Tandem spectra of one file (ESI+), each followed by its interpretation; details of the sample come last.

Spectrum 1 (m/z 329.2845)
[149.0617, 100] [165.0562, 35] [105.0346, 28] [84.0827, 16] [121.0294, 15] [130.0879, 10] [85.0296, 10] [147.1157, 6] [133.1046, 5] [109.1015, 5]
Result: C18H37N2O3+; most likely C18H36N2O3 as [M+H]+. No structure assigned. Much of the strong signal is not assigned to this ion. Retention time: 5.2 min.

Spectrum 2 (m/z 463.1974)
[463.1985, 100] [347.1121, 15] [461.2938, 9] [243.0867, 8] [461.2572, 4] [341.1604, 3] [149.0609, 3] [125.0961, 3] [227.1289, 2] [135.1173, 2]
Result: Ion formula probably C22H32NaO9+. This scan alone may not settle the call. (p = 0.77). Retention time: 5.4 min.

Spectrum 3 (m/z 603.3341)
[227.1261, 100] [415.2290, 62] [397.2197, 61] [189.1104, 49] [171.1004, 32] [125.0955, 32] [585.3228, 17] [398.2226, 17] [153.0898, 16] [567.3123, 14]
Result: Precursor loses H2O to 585.3228, 2 H2O to 567.3123. Ion formula probably C30H51O12+. Another ion of the same compound would help confirm this. (p = 0.90). Retention time: 5.9 min.

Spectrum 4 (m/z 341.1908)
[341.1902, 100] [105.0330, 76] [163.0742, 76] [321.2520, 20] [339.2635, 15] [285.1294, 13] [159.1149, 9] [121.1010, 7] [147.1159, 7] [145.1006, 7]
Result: Precursor loses C4H8 to 285.1294. Formula candidates: C17H29N2O3S+, score 0.09. Retention time: 5.9 min.

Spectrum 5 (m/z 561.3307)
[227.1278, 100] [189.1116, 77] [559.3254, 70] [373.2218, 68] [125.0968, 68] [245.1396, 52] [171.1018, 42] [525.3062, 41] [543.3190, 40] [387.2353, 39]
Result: Precursor loses H2O to 543.3190, 2 H2O to 525.3062. Retention time: 5.6 min.

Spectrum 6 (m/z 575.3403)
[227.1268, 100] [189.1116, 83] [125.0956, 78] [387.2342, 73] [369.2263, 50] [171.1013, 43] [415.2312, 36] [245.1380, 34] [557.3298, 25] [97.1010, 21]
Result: Precursor loses H2O to 557.3298. Ion formula probably C29H51O11+. Retention time: 5.7 min.

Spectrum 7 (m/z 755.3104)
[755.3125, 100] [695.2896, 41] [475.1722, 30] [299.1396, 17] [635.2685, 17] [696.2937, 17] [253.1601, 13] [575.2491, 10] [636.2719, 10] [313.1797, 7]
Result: Precursor loses C2H4O2 to 695.2896, C6H12O6 to 575.2491. Ion formula probably C34H52NaO17+. (p = 0.67). Retention time: 5.6 min.

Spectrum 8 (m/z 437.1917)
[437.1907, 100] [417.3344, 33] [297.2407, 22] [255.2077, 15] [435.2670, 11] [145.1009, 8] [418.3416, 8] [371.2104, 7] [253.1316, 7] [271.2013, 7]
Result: Ion formula probably C24H30NaO6+. This scan alone may not settle the call. Retention time: 5.8 min.

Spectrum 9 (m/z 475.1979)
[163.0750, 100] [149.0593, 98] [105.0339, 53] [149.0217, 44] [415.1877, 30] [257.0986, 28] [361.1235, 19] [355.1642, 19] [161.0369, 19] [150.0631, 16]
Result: C25H31O9+; most likely C25H30O9 as [M+H]+. No structure assigned. Class: Benzene and substituted derivatives. Another ion of the same compound would help confirm this. (p = 0.84). Retention time: 5.7 min.

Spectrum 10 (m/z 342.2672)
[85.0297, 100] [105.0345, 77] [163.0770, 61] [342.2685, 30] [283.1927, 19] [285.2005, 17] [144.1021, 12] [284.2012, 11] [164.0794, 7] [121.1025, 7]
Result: Precursor loses C3H9N to 283.1927. Tentatively the lipid CAR 12:1 (C19H36NO4, [M]+). (p = 0.61). Retention time: 5.4 min.

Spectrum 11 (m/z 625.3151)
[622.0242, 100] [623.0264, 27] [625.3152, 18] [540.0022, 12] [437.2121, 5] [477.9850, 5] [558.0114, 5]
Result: Ion formula probably C30H50NaO12+. This scan alone may not settle the call. Much of the strong signal is not assigned to this ion. Retention time: 5.9 min.

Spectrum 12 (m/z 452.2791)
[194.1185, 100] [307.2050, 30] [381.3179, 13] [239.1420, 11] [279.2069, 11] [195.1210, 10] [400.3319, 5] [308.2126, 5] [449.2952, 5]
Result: Formula candidates: C21H43NO7P+, score 0.26. Retention time: 5.4 min.

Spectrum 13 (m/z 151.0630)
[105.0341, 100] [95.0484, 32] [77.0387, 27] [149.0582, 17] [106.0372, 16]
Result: Ion formula probably C6H7N4O+. This scan alone may not settle the call. Much of the strong signal is not assigned to this ion. Retention time: 6.0 min.

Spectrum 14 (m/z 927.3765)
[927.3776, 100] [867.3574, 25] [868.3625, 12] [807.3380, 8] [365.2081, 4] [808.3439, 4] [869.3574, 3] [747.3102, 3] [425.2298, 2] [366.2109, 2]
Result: Precursor loses C2H4O2 to 867.3574, C6H12O6 to 747.3102. Retention time: 5.9 min.

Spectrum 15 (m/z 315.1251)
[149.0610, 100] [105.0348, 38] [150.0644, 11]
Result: [M+H]+ of C18H18O5; best candidate, uncertain: Diethylene glycol dibenzoate, O=C(OCCOCCOC(=O)c1ccccc1)c1ccccc1. (p = 0.56). Retention time: 5.4 min.
Candidates for C18H18O5 [M+H]+, with the chance of each: Diethylene glycol dibenzoate, O=C(OCCOCCOC(=O)c1ccccc1)c1ccccc1, p=0.56 | none of these, p=0.44

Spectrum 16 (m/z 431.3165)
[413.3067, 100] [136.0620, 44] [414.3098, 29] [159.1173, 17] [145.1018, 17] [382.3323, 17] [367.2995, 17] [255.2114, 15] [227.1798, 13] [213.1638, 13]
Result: Precursor loses H2O to 413.3067, CH2O2 + H2O to 367.2995. C27H43O4+; most likely C27H46O6 as [M+H-2H2O]+. No structure assigned. Class: Steroids and steroid derivatives. (p = 0.71). Retention time: 5.5 min.
Candidates, with the chance of each: CC(CCCC(C)(O)C(=O)O)C1CCC2C3C(O)CC4CC(O)CCC4(C)C3CC(O)C12C as [M+H-2H2O]+, p=0.12 | CC(=CCCC(C)C1CCC2C3C(O)CC4CC(O)CCC4(C)C3CC(O)C12C)C(=O)O as [M+H-H2O]+, p=0.04 | CC(CCC(O)C(C)C(=O)O)C1CCC2C3C(O)CC4CC(O)CCC4(C)C3CC(O)C12C as [M+H-2H2O]+, p=0.03 | none of these, p=0.81

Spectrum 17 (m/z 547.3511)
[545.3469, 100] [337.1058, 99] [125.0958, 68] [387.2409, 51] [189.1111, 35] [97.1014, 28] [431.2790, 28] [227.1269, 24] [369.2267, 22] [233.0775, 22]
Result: Ion formula probably C28H51O10+. This scan alone may not settle the call. (p = 0.66). Retention time: 5.6 min.

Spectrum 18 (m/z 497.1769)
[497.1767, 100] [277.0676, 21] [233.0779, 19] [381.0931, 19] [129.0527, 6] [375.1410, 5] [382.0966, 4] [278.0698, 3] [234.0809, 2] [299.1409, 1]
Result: C25H30NaO9+; most likely C25H30O9 as [M+Na]+. No structure assigned. Class: Benzene and substituted derivatives. (p = 0.89). Retention time: 5.7 min.

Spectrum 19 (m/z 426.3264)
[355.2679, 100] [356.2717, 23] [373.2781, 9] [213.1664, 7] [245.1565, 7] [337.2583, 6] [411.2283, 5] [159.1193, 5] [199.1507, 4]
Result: Ion formula probably C24H44NO5+. This scan alone may not settle the call. Much of the strong signal is not assigned to this ion. Retention time: 5.3 min.

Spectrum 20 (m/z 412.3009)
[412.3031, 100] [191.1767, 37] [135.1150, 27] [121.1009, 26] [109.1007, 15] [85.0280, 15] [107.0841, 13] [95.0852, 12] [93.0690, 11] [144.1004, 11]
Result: Not annotated. Retention time: 6.0 min.

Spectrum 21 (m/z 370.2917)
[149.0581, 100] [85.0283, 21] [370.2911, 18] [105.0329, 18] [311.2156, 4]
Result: Ion formula C21H40NO4+; adduct and structure open. This scan alone may not settle the call. Much of the strong signal is not assigned to this ion. Retention time: 6.0 min.

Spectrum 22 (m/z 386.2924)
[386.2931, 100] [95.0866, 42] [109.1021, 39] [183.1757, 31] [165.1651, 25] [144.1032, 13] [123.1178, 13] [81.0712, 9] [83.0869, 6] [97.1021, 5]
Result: C21H40NO5+; most likely C21H39NO5 as [M+H]+. No structure assigned. (p = 0.85). Retention time: 5.4 min.

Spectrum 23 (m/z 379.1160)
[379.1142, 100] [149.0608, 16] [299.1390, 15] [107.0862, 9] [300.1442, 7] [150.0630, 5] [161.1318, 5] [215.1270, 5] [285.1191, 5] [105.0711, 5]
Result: Ion formula probably C20H20NaO6+. This scan alone may not settle the call. (p = 0.72). Retention time: 5.6 min.

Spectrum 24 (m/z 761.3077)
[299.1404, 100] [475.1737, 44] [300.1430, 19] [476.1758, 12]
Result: [M+H]+ of C39H44N4O12; a weak lead is Bilirubin glucuronide, C=CC1=C(C)C(=Cc2[nH]c(Cc3[nH]c(C=C4NC(=O)C(C)=C4C=C)c(C)c3CCC(=O)O)c(CCC(=O)OC3OC(C(=O)O)C(O)C(O)C3O)c2C)NC1=O or something close to it. Class: Tetrapyrroles and derivatives. (p = 0.53). Retention time: 5.5 min.
Candidates for C39H44N4O12 [M+H]+, with the chance of each: Bilirubin glucuronide, C=CC1=C(C)C(=Cc2[nH]c(Cc3[nH]c(C=C4NC(=O)C(C)=C4C=C)c(C)c3CCC(=O)O)c(CCC(=O)OC3OC(C(=O)O)C(O)C(O)C3O)c2C)NC1=O, p=0.23 | mono(glucosyluronic acid)bilirubin, C=CC1=C(C)C(=Cc2[nH]c(Cc3[nH]c(C=C4NC(=O)C(C)=C4C=C)c(C)c3CCC(=O)OC3OC(C(=O)O)C(O)C(O)C3O)c(CCC(=O)O)c2C)NC1=O, p=0.21 | C=CC1=C(C)C(=Cc2[nH]c(Cc3[nH]c(C=C4NC(=O)C(C)=C4C=C)c(C)c3CCC(=O)O)c(CCC(=O)OC3C(O)C(O)OC(C(=O)O)C3O)c2C)NC1=O, p=0.03 | C=CC1=C(C)C(=Cc2[nH]c(Cc3[nH]c(C=C4NC(=O)C(C)=C4C=C)c(C)c3CCC(=O)O)c(CCC(=O)OC3C(O)OC(C(=O)O)C(O)C3O)c2C)NC1=O, p=0.03 | none of these, p=0.50

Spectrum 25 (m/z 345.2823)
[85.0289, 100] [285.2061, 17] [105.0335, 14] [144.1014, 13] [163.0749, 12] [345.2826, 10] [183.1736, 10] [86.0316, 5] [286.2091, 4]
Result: Ion formula probably C19H38NO4+. What was isolated is the M+1 isotope of that ion. (p = 0.53). Retention time: 5.7 min.

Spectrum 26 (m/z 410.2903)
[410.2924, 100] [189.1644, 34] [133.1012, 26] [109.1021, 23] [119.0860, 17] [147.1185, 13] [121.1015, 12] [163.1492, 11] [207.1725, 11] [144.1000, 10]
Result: C23H40NO5+; most likely C23H39NO5 as [M+H]+. No structure assigned. (p = 0.80). Retention time: 5.6 min.

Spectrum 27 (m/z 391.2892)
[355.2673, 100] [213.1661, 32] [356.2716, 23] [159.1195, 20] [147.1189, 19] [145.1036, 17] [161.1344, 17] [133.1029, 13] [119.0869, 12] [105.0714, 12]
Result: Precursor loses 2 H2O to 355.2673. C24H39O4+; most likely C24H38O4 as [M+H]+. No structure assigned. Class: Steroids and steroid derivatives. This scan alone may not settle the call. (p = 0.73). Retention time: 5.3 min.
Candidates, with the chance of each: CC(CCC(=O)O)C1CCC2C3CC(=O)C4CC(O)CCC4(C)C3CCC12C as [M+H]+, p=0.14 | 3beta,7beta-Dihydroxychol-5-en-24-oic Acid, CC(CCC(=O)O)C1CCC2C3C(O)C=C4CC(O)CCC4(C)C3CCC12C as [M+H]+, p=0.06 | Muricholic acid, CC(CCC(=O)O)C1CCC2C3C(O)C(O)C4CC(O)CCC4(C)C3CCC12C as [M+H-H2O]+, p=0.04 | 12alpha-hydroxy-3-oxo-5beta-cholan-24-oate, CC(CCC(=O)O)C1CCC2C3CCC4CC(=O)CCC4(C)C3CC(O)C12C as [M+H]+, p=0.03 | none of these, p=0.73

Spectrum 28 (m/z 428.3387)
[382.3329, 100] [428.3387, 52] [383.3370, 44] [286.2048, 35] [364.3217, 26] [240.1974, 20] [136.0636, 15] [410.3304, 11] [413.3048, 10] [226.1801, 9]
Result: Precursor loses H2O to 410.3304, CH2O2 to 382.3329, CH2O2 + H2O to 364.3217. Ion formula probably C24H46NO5+. This scan alone may not settle the call. (p = 0.77). Retention time: 5.5 min.
Candidates for C24H45NO5 [M+H]+, with the chance of each: CCC(C)C(NC(=O)CCCCCCCCCCCCCCCCC(=O)O)C(=O)O (in silico), p=0.07 | CC(C)CC(NC(=O)CCCCCCCCCCCCCCCCC(=O)O)C(=O)O (in silico), p=0.03 | none of these, p=0.90

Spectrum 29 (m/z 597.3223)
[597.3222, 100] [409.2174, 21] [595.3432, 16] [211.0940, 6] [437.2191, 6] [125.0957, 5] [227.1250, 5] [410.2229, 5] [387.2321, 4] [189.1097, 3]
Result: Ion formula probably C29H50NaO11+. Retention time: 5.8 min.

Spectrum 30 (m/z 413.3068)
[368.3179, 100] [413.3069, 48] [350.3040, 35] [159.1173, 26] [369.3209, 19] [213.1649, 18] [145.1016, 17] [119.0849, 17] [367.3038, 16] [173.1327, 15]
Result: Precursor loses CH2O2 to 367.3038. Ion formula probably C27H41O3+. Class: Steroids and steroid derivatives. (p = 0.66). Retention time: 5.5 min.

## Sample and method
Organism or sample type: Homo sapiens
Acquired on: maXis
Preparation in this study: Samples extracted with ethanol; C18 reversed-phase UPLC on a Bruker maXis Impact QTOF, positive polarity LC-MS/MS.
Run details: method: C18 RP-UPLC maXis Impact positive mode; clinical group: healthy late preterm infant; material: feces
